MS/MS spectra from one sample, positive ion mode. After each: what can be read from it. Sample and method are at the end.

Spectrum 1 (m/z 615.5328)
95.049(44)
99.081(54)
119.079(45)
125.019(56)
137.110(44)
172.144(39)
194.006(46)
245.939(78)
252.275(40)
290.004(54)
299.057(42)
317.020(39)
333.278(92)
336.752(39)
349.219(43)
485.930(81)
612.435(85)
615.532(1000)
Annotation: Best ion formula, uncertain: C38H72NaO4+. This ion alone may not settle the call. RT = 8.6 min

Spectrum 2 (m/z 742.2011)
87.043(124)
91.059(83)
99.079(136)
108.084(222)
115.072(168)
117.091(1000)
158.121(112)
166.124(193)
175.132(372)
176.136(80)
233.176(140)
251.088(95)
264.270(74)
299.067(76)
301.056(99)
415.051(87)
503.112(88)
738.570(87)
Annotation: Reads as siloxane background ion. This scan alone may not settle the call. RT = 9.0 min

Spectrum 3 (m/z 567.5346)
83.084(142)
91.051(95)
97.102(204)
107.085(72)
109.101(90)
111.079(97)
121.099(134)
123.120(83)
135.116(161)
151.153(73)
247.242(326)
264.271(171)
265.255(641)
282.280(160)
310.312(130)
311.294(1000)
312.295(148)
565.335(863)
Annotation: Small ions: 109.101 C8H13+, 97.102 C7H13+. RT = 9.1 min

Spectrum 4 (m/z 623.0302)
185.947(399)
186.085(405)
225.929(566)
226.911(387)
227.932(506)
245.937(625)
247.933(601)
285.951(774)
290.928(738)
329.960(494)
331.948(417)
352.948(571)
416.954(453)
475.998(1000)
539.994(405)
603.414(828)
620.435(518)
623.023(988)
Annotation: No annotation. RT = 5.4 min

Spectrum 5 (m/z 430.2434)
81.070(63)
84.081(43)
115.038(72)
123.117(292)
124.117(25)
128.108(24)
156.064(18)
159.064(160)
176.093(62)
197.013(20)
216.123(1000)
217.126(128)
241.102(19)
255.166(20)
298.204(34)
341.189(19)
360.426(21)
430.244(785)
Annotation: Likely COC(=O)CCC(=O)OCCN1C(C)(C)CC(OC(=O)CCC(=O)OC)CC1(C)C (C21H35NO8, [M+H]+). RT = 2.9 min.
Possible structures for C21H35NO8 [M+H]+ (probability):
  75% COC(=O)CCC(=O)OCCN1C(C)(C)CC(OC(=O)CCC(=O)OC)CC1(C)C
  25% none of these
Assigned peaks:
  81.070: C6H9+
  84.081: C5H10N+ tetrahydropyridinium (piperidine type)
  123.117: C9H15+
  176.093: C7H14NO4+
  216.123: C10H18NO4+
  430.244: C21H36NO8+ precursor

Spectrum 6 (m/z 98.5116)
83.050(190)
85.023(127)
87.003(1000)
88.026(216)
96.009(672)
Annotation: No annotation. RT = 3.5 min

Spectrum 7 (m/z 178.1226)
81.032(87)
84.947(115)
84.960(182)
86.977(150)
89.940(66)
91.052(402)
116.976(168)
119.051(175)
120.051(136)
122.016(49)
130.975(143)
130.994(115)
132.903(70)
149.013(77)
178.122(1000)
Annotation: Ion formula C11H16NO+; adduct and structure open. This scan alone may not settle the call. Some main peaks are unassigned, so the spectrum may be mixed. RT = 2.5 min

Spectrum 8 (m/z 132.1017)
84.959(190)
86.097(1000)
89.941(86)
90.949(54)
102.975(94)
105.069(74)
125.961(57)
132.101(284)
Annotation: [M+H]+ of C6H13NO2; a weak lead is Leucine, CC(C)CC(N)C(=O)O or something close to it. Likely class: Carboxylic acids and derivatives. This scan alone may not settle the call. RT = 0.7 min.
Possible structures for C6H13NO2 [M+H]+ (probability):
  54% Leucine, CC(C)CC(N)C(=O)O
  5% Isoleucine, CCC(C)C(N)C(=O)O
  41% none of these
Assigned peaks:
  86.097: C5H12N+
  132.101: C6H14NO2+ precursor

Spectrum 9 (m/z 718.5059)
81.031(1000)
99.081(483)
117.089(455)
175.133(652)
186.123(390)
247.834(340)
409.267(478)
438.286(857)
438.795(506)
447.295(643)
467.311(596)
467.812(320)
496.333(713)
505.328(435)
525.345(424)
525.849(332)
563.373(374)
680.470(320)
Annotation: Small ions: 99.081 C6H11O+. RT = 9.7 min

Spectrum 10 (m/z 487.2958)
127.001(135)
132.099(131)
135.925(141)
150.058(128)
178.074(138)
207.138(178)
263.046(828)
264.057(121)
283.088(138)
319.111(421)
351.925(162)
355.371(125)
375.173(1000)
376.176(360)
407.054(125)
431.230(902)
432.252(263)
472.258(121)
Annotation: Ion formula C29H44O4P+; adduct and structure open. This scan alone may not settle the call. Some main peaks are unassigned, so the spectrum may be mixed. RT = 6.7 min

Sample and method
Acquired on: maXis
Study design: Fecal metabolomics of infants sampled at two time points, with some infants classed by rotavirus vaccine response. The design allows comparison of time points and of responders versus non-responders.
Run type: blank
Title: CMI - UVA Fecal Metabolomics 10.11.2018
Keywords: CMI, GNPS, Fecal, Metabolomics
